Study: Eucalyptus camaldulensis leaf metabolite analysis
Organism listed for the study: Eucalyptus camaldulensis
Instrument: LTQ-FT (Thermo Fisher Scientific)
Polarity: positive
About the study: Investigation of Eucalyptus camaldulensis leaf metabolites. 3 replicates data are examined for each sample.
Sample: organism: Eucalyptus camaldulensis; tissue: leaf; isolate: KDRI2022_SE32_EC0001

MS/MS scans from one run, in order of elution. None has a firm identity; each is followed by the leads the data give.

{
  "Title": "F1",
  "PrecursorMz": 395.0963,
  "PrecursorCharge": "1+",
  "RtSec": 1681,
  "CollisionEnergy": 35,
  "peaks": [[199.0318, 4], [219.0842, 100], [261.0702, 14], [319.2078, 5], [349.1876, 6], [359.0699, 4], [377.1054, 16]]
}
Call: Tentative composition C16H20NaO10+. A better scan would help confirm this.

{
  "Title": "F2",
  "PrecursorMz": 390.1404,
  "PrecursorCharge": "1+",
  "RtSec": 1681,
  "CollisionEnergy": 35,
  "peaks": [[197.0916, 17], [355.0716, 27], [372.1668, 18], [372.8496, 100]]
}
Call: Tentative composition C16H24NO10+. This ion alone may not settle the call. Much of the strong signal is not assigned to this ion.

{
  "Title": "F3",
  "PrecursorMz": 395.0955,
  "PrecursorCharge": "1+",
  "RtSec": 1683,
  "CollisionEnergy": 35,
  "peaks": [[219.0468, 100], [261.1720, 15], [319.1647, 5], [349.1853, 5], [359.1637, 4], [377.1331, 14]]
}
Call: Tentative composition C16H20NaO10+. A better scan would help confirm this. Confidence 0.75.
Peaks: 219.0468 C6H12NaO7+
Candidates for C16H20O10 [M+Na]+, with the chance of each: O=C(OCC(O)COC1OC(C(=O)O)C(O)C(O)C1O)c1ccccc1 0.20 | not listed 0.80

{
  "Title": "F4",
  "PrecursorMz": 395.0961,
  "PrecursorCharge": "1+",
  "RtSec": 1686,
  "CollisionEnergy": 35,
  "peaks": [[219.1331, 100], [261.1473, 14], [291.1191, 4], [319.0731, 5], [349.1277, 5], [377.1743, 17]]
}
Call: Tentative composition C16H20NaO10+. A better scan would help confirm this. Much of the strong signal is not assigned to this ion.

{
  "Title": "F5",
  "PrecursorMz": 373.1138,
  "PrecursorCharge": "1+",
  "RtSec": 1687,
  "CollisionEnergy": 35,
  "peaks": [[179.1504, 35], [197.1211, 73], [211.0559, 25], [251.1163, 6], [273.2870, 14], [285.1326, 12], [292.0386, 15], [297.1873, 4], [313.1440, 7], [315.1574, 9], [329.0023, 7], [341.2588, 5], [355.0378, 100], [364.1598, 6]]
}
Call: Tentative composition C16H21O10+. This ion alone may not settle the call. Much of the strong signal is not assigned to this ion.

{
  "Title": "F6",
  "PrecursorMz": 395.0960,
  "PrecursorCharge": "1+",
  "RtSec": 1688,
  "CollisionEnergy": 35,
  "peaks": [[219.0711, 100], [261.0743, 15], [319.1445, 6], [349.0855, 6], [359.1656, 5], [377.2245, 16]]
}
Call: Tentative composition C16H20NaO10+. A better scan would help confirm this.

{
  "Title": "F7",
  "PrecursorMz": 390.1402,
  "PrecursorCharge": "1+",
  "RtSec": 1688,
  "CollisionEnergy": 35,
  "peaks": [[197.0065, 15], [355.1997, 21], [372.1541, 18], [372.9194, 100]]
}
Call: Tentative composition C16H24NO10+. This ion alone may not settle the call. Much of the strong signal is not assigned to this ion.

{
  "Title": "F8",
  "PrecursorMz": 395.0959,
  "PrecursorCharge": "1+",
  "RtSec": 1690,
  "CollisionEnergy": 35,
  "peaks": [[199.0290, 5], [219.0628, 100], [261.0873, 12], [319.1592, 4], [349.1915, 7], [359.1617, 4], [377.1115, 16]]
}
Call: Tentative composition C16H20NaO10+. A better scan would help confirm this. Confidence 0.75.
Peaks: 219.0628 C10H12NaO4+
Candidates for C16H20O10 [M+Na]+, with the chance of each: O=C(OCC(O)COC1OC(C(=O)O)C(O)C(O)C1O)c1ccccc1 0.20 | not listed 0.80

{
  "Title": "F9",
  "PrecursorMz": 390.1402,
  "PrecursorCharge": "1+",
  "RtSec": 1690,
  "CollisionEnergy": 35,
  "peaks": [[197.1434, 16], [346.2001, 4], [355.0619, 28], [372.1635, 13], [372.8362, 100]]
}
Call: Tentative composition C16H24NO10+. This ion alone may not settle the call. Much of the strong signal is not assigned to this ion.

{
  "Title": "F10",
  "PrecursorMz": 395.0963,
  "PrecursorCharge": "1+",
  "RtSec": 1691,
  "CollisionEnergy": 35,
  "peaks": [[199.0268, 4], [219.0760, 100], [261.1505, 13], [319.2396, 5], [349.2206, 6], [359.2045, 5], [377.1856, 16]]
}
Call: Tentative composition C16H20NaO10+. A better scan would help confirm this. Confidence 0.75.
Candidates for C16H20O10 [M+Na]+, with the chance of each: O=C(OCC(O)COC1OC(C(=O)O)C(O)C(O)C1O)c1ccccc1 0.20 | not listed 0.80

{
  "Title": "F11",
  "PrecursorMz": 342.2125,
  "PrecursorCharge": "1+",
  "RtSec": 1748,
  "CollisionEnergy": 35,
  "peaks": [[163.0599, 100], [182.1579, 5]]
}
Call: Tentative composition C14H32NO8+. Confidence 0.52.
Peaks: 163.0599 C6H11O5+

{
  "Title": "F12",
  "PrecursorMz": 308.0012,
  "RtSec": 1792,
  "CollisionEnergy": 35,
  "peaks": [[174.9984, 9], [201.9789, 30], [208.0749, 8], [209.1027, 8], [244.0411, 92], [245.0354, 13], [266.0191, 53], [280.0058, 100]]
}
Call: Likely inorganic or metal-containing ion. A better scan would help confirm this. Confidence 0.78.

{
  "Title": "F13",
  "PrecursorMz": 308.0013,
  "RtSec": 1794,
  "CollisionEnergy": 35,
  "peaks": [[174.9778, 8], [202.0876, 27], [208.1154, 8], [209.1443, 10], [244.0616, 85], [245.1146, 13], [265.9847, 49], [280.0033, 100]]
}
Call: Likely inorganic or metal-containing ion. A better scan would help confirm this. Confidence 0.78.

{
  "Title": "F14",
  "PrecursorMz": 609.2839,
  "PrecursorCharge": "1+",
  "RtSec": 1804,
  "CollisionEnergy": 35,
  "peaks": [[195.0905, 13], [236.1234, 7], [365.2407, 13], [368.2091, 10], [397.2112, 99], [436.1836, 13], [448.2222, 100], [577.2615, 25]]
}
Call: [M+H]+ of C33H40N2O9; a weak lead is Reserpine, COC(=O)C1C2CC3c4[nH]c5cc(OC)ccc5c4CCN3CC2CC(OC(=O)c2cc(OC)c(OC)c(OC)c2)C1OC or something close to it. Confidence 0.65.
Peaks: 397.2112 C23H29N2O4+ | 195.0905 C13H11N2+
Candidates for C33H40N2O9 [M+H]+, with the chance of each: Reserpine, COC(=O)C1C2CC3c4[nH]c5cc(OC)ccc5c4CCN3CC2CC(OC(=O)c2cc(OC)c(OC)c(OC)c2)C1OC 0.43 | Methoserpidine, COC(=O)C1C2CC3c4[nH]c5ccc(OC)cc5c4CCN3CC2CC(OC(=O)c2cc(OC)c(OC)c(OC)c2)C1OC 0.10 | not listed 0.47

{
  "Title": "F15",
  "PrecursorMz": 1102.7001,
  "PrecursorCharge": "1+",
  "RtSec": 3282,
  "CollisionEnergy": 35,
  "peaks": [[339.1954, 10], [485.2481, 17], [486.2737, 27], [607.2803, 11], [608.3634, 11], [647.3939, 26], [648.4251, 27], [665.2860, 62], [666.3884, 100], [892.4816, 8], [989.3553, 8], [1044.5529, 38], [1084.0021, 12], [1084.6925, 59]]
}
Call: [M+H]+ of C60H92N8O11; a weak lead is Aureobasidin A, CCC(C)C1NC(=O)C2CCCN2C(=O)C(Cc2ccccc2)N(C)C(=O)C(Cc2ccccc2)NC(=O)C(C(C)C)N(C)C(=O)C(C(C)CC)OC(=O)C(C(C)(C)O)N(C)C(=O)C(CC(C)C)NC(=O)C(C(C)C)N(C)C1=O or something close to it. The selected precursor is its M+1 isotope peak. Confidence 0.53.
